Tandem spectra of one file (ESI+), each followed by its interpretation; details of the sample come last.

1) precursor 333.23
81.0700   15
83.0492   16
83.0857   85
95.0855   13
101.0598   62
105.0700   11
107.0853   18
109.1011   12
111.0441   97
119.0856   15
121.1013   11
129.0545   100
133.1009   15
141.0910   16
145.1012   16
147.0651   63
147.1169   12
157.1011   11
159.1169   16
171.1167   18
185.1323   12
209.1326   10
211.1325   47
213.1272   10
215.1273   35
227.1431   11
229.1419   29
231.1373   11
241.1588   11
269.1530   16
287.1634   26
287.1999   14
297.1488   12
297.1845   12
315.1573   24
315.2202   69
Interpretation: Low-mass fragments fit 171.1167 C13H15+, 159.1169 C12H15+, 157.1011 C12H13+, 147.1169 C11H15+, 145.1012 C11H13+, 141.0910 C8H13O2+, 133.1009 C10H13+, 121.1013 C9H13+, 119.0856 C9H11+, 111.0441 C6H7O2+, 109.1011 C8H13+, 107.0853 C8H11+, 105.0700 C8H9+, 101.0598 C5H9O2+, 95.0855 C7H11+, 83.0857 C6H11+, 83.0492 C5H7O+, 81.0700 C6H9+. No formula scored well. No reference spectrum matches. Elutes at 7.7 min.

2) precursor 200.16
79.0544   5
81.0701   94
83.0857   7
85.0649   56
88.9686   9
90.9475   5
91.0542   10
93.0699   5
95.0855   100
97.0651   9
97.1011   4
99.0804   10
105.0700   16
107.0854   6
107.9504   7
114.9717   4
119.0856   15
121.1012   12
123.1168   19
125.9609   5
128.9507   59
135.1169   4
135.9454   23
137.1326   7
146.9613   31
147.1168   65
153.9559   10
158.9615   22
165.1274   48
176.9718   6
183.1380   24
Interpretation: No formula scored well. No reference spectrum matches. Elutes at 7.7 min.

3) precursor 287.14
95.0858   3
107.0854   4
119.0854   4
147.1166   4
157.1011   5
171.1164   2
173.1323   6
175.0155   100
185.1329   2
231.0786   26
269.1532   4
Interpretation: Low-mass fragments fit 173.1323 C13H17+. No formula scored well. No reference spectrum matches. Elutes at 7.8 min.

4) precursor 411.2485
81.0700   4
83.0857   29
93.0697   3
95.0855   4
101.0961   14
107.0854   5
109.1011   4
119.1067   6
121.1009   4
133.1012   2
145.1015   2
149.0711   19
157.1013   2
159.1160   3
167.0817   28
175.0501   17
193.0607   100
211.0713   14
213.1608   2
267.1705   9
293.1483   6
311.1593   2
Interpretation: Low-mass fragments fit 167.0817 C8H11N2O2+, 119.1067 C6H15O2+, 101.0961 C6H13O+, 83.0857 C6H11+. No formula scored well. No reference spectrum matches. Elutes at 7.8 min.

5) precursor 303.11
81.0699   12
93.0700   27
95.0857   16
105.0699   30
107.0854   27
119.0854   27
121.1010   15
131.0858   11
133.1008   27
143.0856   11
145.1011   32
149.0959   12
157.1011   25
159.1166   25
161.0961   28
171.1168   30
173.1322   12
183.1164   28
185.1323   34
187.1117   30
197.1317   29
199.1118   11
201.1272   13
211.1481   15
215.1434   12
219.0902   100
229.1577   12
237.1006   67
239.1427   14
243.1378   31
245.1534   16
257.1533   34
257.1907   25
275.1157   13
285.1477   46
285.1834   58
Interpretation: Low-mass fragments fit 171.1168 C13H15+, 157.1011 C12H13+, 145.1011 C11H13+, 143.0856 C11H11+, 133.1008 C10H13+, 131.0858 C10H11+, 121.1010 C9H13+, 119.0854 C9H11+, 107.0854 C8H11+, 105.0699 C8H9+, 95.0857 C7H11+, 93.0700 C7H9+, 81.0699 C6H9+. No formula scored well. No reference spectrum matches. Elutes at 7.8 min.

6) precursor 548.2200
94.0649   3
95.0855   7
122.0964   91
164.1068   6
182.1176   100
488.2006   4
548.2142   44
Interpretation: Low-mass fragments fit 122.0964 C8H12N+, 95.0855 C7H11+. No formula scored well. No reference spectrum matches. Elutes at 7.8 min.

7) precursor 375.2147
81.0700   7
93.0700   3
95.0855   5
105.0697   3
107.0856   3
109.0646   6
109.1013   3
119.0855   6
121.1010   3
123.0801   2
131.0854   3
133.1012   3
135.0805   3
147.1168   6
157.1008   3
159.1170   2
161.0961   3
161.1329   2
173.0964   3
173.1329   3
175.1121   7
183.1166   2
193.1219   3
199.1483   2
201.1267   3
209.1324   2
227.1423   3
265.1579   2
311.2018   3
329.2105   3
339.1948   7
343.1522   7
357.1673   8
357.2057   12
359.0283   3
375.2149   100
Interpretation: Low-mass fragments fit 173.1329 C13H17+, 161.1329 C12H17+, 159.1170 C12H15+, 157.1008 C12H13+, 147.1168 C11H15+, 135.0805 C9H11O+, 133.1012 C10H13+, 131.0854 C10H11+, 121.1010 C9H13+, 119.0855 C9H11+, 109.1013 C8H13+, 107.0856 C8H11+, 105.0697 C8H9+, 95.0855 C7H11+, 93.0700 C7H9+, 81.0700 C6H9+. No formula scored well. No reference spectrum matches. Elutes at 8.0 min.

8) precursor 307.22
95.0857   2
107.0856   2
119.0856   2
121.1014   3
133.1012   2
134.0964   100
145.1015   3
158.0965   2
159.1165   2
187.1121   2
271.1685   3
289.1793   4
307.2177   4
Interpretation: Low-mass fragments fit 134.0964 C9H12N+. No formula scored well. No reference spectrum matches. Elutes at 8.0 min.

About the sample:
Source given for the study: environmental samples
Acquired on: Q Exactive
Setting: coral reef
Material: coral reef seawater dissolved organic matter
Extract: PPL solid phase extraction
Dataset: Coral Reef DOM - HRAMP
